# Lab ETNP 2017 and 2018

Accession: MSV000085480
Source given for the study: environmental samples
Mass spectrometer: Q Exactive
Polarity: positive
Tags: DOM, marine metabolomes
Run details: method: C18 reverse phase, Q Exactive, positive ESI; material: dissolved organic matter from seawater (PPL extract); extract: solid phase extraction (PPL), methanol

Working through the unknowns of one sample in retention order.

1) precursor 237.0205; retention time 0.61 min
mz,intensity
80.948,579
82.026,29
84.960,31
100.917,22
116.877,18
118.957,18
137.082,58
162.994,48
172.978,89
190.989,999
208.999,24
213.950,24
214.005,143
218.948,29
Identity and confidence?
Reads as metal adduct ion. Confidence 0.57.

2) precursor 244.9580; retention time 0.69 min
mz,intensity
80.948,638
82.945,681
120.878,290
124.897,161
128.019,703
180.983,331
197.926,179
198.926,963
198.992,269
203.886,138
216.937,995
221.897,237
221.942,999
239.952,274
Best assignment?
Reads as inorganic or metal-containing ion. Confidence 0.80.

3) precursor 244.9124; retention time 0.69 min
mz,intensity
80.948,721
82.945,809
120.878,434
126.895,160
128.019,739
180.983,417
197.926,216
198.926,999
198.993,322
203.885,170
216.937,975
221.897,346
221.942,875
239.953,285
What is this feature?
Reads as inorganic or metal-containing ion. Confidence 0.65.
